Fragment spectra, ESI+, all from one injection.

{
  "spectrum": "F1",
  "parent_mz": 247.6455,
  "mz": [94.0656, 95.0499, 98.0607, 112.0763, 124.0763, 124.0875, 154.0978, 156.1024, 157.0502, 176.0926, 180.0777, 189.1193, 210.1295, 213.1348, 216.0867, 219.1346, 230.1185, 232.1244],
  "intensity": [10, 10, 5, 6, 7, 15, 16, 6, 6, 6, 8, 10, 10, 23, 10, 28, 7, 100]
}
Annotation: Unknown. Observed at 99 s.

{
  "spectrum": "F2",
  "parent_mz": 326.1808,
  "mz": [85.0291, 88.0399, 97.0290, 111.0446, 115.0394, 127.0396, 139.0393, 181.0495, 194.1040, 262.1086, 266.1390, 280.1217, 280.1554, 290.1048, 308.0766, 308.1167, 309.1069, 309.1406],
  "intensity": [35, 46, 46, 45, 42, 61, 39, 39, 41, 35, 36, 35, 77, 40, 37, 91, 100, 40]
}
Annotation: Ion formula probably C13H28NO8+. This ion alone may not settle the call. Observed at 93 s.

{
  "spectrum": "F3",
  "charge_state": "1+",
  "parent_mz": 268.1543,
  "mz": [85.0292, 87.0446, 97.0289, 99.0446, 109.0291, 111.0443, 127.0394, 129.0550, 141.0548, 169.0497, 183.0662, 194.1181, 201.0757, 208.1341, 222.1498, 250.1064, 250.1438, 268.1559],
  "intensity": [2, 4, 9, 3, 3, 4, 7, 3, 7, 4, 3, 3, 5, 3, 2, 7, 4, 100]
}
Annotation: Neutral losses: H2O to 250.1438, CH2O2 to 222.1498, C2H4O2 to 208.1341. Low-mass fragments fit 141.0548 C7H9O3+, 129.0550 C6H9O3+, 127.0394 C6H7O3+, 111.0443 C6H7O2+, 109.0291 C6H5O2+, 99.0446 C5H7O2+, 97.0289 C5H5O2+, 87.0446 C4H7O2+, 85.0292 C4H5O2+. Observed at 108 s.

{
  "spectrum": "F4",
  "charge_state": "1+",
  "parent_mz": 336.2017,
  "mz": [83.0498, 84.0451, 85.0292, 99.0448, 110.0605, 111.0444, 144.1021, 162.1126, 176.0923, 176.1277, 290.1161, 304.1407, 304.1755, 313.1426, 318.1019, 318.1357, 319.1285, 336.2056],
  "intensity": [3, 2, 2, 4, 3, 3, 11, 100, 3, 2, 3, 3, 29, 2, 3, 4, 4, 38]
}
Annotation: Ion C15H30NO7+, likely [M+H]+ of C15H29NO7; structure open. Observed at 108 s.
Peaks: m/z 336.2056 precursor; m/z 304.1755 C14H26NO6+; m/z 162.1126 C7H16NO3+; m/z 144.1021 C7H14NO2+; m/z 99.0448 C5H7O2+

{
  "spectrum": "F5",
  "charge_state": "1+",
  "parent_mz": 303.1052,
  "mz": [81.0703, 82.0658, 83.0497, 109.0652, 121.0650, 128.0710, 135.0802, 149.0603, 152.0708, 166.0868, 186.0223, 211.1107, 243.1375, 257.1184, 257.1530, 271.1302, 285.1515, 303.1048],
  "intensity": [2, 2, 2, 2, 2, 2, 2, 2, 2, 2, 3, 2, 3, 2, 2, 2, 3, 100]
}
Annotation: Ion formula probably C11H20NaO8+. This ion alone may not settle the call. Observed at 98 s.

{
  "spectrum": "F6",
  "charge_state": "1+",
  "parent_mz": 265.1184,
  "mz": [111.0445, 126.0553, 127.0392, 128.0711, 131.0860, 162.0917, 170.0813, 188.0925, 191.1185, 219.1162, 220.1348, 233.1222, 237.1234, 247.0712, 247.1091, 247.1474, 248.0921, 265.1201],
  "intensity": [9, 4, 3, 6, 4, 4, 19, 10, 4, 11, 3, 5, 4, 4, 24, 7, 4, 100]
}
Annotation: Ion C13H17N2O4+, likely [M+H]+ of C13H16N2O4; structure open. Observed at 98 s.
Candidates for C13H16N2O4 [M+H]+, with the chance of each: Phenylacetylglutamine, NC(=O)CCC(NC(=O)Cc1ccccc1)C(=O)O: 0.45; other: 0.55
Peaks: m/z 265.1201 precursor; m/z 248.0921 C13H14NO4+; m/z 247.1091 C13H15N2O3+; m/z 237.1234 C12H17N2O3+; m/z 191.1185 C11H15N2O+; m/z 188.0925 C8H14NO4+; m/z 170.0813 C8H12NO3+; m/z 162.0917 C10H12NO+; m/z 131.0860 C10H11+; m/z 128.0711 C6H10NO2+; m/z 127.0392 C6H7O3+; m/z 126.0553 C6H8NO2+; m/z 111.0445 C6H7O2+

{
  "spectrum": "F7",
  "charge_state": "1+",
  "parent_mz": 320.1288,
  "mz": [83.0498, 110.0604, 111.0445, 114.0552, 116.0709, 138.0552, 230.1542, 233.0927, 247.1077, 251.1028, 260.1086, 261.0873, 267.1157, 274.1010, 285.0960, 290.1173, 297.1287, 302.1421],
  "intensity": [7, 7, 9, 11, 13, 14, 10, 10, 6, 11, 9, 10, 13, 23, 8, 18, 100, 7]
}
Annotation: Low-mass fragments fit 138.0552 C7H8NO2+, 116.0709 C5H10NO2+, 114.0552 C5H8NO2+, 111.0445 C6H7O2+, 110.0604 C6H8NO+, 83.0498 C5H7O+. Observed at 94 s.

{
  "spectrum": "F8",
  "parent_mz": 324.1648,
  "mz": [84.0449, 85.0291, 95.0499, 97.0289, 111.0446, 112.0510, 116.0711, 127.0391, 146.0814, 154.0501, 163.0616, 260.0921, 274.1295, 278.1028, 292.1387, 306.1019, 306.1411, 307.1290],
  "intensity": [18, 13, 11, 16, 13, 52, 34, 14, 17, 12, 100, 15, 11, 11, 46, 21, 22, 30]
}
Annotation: Ion formula probably C13H26NO8+. This scan alone may not settle the call. Observed at 95 s.

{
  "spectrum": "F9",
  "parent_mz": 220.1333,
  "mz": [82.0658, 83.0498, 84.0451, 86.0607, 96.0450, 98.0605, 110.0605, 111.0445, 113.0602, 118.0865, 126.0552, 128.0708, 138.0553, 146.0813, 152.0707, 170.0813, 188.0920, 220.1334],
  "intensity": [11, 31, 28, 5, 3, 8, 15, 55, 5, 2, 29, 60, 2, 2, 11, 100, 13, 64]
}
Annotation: Ion C13H18NO2+, likely [M+H]+ of C13H17NO2; structure open. Observed at 106 s.
Peaks: m/z 220.1334 precursor; m/z 152.0707 C8H10NO2+; m/z 128.0708 C6H10NO2+; m/z 126.0552 C6H8NO2+; m/z 113.0602 C6H9O2+; m/z 111.0445 C6H7O2+; m/z 110.0605 C6H8NO+; m/z 98.0605 C5H8NO+; m/z 86.0607 C4H8NO+; m/z 84.0451 C4H6NO+; m/z 83.0498 C5H7O+; m/z 82.0658 C5H8N+

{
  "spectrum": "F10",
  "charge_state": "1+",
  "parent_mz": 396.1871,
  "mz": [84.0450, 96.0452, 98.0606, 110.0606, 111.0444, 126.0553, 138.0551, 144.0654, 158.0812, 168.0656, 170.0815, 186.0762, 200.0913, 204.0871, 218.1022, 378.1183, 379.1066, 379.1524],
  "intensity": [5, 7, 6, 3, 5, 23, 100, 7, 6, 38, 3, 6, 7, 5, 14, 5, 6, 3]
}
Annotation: Tentatively COC1OC(C)C(OC2OC(CO)C(O)C(OC)C2NC(C)=O)C(O)C1O or a related isomer (C16H29NO10, [M+H]+). Likely class: Organooxygen compounds. Observed at 94 s.
Peaks: m/z 218.1022 C9H16NO5+; m/z 204.0871 C8H14NO5+; m/z 200.0913 C9H14NO4+; m/z 186.0762 C8H12NO4+; m/z 168.0656 C8H10NO3+; m/z 158.0812 C7H12NO3+; m/z 144.0654 C6H10NO3+; m/z 138.0551 C7H8NO2+; m/z 126.0553 C6H8NO2+; m/z 111.0444 C6H7O2+; m/z 98.0606 C5H8NO+; m/z 96.0452 C5H6NO+; m/z 84.0450 C4H6NO+

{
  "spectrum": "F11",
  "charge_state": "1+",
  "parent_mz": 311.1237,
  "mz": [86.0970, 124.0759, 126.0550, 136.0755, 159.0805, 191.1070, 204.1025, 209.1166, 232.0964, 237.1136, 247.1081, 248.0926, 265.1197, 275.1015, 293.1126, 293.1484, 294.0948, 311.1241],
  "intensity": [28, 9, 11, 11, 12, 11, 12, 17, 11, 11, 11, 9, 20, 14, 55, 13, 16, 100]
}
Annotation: Ion C14H19N2O6+, likely [M+H]+ of C14H18N2O6; structure open. Observed at 92 s.
Peaks: m/z 311.1241 precursor; m/z 265.1197 C13H17N2O4+; m/z 248.0926 C13H14NO4+; m/z 247.1081 C13H15N2O3+; m/z 237.1136 C13H17O4+; m/z 204.1025 C12H14NO2+; m/z 191.1070 C12H15O2+; m/z 159.0805 C11H11O+; m/z 136.0755 C8H10NO+; m/z 126.0550 C6H8NO2+; m/z 124.0759 C7H10NO+; m/z 86.0970 C5H12N+

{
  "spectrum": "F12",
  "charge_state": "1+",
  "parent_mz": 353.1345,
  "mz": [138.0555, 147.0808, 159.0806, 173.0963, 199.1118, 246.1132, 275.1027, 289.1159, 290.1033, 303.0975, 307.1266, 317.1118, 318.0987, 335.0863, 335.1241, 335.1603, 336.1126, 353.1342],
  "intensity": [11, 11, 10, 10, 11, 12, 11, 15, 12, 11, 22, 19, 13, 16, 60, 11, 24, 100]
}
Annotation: Ion formula probably C16H21N2O7+. Observed at 107 s.
Peaks: m/z 353.1342 precursor; m/z 335.1241 C16H19N2O6+; m/z 318.0987 C16H16NO6+; m/z 303.0975 C15H15N2O5+; m/z 290.1033 C15H16NO5+; m/z 289.1159 C12H19NO7+•; m/z 275.1027 C14H15N2O4+; m/z 246.1132 C14H16NO3+; m/z 199.1118 C14H15O+; m/z 173.0963 C12H13O+; m/z 159.0806 C11H11O+; m/z 147.0808 C10H11O+; m/z 138.0555 C7H8NO2+

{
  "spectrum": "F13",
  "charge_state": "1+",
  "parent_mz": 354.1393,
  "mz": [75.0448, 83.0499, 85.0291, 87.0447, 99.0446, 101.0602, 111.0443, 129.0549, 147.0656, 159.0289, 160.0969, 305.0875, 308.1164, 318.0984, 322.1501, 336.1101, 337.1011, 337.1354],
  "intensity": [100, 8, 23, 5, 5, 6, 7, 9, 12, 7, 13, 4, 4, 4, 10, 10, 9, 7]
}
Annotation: Ion C13H24NO10+, likely [M+NH4]+ of C13H20O10; structure open. Observed at 93 s.
Peaks: m/z 305.0875 C12H17O9+; m/z 160.0969 C7H14NO3+; m/z 159.0289 C6H7O5+; m/z 147.0656 C6H11O4+; m/z 129.0549 C6H9O3+; m/z 111.0443 C6H7O2+; m/z 101.0602 C5H9O2+; m/z 99.0446 C5H7O2+; m/z 87.0447 C4H7O2+; m/z 85.0291 C4H5O2+; m/z 83.0499 C5H7O+; m/z 75.0448 C3H7O2+

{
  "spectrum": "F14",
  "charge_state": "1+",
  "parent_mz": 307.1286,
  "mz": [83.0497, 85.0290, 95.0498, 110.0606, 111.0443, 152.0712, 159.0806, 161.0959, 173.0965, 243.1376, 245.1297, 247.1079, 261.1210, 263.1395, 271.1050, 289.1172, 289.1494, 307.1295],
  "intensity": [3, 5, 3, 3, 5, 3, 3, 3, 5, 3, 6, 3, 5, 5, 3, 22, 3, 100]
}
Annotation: Ion C15H19N2O5+, likely [M+H]+ of C15H18N2O5; structure open. This scan alone may not settle the call. Observed at 101 s.
Peaks: m/z 307.1295 precursor; m/z 263.1395 C14H19N2O3+; m/z 247.1079 C13H15N2O3+; m/z 245.1297 C14H17N2O2+; m/z 173.0965 C12H13O+; m/z 161.0959 C11H13O+; m/z 159.0806 C11H11O+; m/z 152.0712 C8H10NO2+; m/z 111.0443 C6H7O2+; m/z 110.0606 C6H8NO+; m/z 95.0498 C6H7O+; m/z 85.0290 C4H5O2+; m/z 83.0497 C5H7O+

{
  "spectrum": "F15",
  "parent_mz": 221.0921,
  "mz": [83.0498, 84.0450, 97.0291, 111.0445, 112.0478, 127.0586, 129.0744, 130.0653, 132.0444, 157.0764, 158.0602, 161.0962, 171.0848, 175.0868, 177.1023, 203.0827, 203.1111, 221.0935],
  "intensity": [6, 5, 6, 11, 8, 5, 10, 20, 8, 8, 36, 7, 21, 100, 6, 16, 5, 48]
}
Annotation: Tentatively Oxindolylalanine, NC(CC1C(=O)Nc2ccccc21)C(=O)O or a related isomer (C11H12N2O3, [M+H]+). Observed at 100 s.
Candidates for C11H12N2O3 [M+H]+, with the chance of each: Oxindolylalanine, NC(CC1C(=O)Nc2ccccc21)C(=O)O: 0.35; other: 0.65
Peaks: m/z 221.0935 precursor; m/z 203.0827 C11H11N2O2+; m/z 177.1023 C10H13N2O+; m/z 175.0868 C10H11N2O+; m/z 158.0602 C10H8NO+; m/z 157.0764 C10H9N2+; m/z 132.0444 C8H6NO+; m/z 130.0653 C9H8N+; m/z 111.0445 C6H7O2+; m/z 97.0291 C5H5O2+; m/z 84.0450 C4H6NO+; m/z 83.0498 C5H7O+

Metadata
Source given for the study: environmental samples
Instrument: Q Exactive
Preparation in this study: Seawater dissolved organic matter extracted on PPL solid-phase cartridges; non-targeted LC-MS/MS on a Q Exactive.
Extract: PPL solid-phase extraction
Material: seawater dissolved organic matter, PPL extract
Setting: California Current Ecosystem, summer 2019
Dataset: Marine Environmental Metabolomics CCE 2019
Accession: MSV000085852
